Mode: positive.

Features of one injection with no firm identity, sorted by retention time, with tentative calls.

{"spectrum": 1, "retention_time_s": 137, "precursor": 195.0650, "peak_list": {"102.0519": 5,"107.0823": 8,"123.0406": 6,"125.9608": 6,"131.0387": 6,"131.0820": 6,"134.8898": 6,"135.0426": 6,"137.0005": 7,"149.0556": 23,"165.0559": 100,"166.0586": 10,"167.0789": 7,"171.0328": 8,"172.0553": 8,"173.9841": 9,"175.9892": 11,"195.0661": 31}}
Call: Ion formula C10H11O4+; adduct and structure open.

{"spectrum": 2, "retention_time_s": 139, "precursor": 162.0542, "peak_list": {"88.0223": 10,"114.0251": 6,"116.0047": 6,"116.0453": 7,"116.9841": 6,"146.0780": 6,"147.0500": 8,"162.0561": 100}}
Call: Tentative composition C9H8NO2+. This scan alone may not settle the call.

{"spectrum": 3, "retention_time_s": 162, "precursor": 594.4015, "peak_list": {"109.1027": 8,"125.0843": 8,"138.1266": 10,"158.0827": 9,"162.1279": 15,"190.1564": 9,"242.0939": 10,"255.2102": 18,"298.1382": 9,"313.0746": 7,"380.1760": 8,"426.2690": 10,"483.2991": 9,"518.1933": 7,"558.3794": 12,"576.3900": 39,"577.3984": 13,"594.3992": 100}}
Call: Precursor loses H2O to 576.3900, 2 H2O to 558.3794. Tentative composition C33H56NO8+.

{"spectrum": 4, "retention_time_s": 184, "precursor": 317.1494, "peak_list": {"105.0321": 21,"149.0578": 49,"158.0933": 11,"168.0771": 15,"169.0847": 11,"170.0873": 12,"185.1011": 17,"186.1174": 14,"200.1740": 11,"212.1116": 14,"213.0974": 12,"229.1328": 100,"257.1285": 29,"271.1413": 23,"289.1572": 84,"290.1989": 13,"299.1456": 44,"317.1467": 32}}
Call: Precursor loses C2H4O2 to 257.1285. Ion formula C17H21N2O4+; adduct and structure open. This scan alone may not settle the call.

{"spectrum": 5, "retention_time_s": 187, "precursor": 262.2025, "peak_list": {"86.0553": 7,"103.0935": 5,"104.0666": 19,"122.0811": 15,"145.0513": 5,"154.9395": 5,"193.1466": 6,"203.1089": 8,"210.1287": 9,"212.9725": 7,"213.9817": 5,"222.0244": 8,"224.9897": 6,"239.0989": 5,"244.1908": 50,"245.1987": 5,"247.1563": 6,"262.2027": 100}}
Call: Precursor loses H2O to 244.1908. Tentative composition C13H28NO4+.

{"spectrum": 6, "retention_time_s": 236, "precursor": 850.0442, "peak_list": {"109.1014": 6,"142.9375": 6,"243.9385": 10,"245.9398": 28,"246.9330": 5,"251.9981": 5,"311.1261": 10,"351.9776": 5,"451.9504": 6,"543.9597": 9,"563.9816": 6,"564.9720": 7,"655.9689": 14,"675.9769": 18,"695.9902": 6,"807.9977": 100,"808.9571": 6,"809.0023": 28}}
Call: Precursor loses C3H6 to 807.9977. Fragments with one fitting formula: 109.1014 C8H13+. No confident formula. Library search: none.

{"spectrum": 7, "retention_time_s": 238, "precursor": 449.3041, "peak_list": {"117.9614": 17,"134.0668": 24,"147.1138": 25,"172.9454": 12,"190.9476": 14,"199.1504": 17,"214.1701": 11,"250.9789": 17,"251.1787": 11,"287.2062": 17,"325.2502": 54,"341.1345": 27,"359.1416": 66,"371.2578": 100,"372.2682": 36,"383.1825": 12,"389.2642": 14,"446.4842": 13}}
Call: Precursor loses C6H6 to 371.2578. No confident formula. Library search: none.

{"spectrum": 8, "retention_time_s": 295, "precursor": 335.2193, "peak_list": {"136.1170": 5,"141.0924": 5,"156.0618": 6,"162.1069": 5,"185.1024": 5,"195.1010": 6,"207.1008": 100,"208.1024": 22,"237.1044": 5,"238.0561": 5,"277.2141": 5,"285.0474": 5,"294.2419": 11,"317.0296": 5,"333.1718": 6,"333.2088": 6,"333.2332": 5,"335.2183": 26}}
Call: Main product ions: 277.2141 C16H30NaO2+, 195.1010 C11H15O3+. Tentative composition C18H32NaO4+.

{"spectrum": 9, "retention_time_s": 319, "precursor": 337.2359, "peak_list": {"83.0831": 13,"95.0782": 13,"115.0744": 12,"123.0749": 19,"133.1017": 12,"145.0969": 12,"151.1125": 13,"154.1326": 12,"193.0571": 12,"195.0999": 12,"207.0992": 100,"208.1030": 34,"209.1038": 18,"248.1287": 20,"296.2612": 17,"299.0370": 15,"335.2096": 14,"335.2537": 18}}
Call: Fragments with one fitting formula: 151.1125 C10H15O+, 145.0969 C6H13N2O2+, 133.1017 C10H13+. No confident formula. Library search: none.

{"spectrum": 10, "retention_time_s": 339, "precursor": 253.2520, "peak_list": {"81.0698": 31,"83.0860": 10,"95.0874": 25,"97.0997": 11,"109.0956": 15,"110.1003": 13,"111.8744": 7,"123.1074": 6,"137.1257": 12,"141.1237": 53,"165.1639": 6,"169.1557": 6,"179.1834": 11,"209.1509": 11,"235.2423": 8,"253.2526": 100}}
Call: Precursor loses H2O to 235.2423. Tentative composition C17H33O+. May be an in-source fragment.
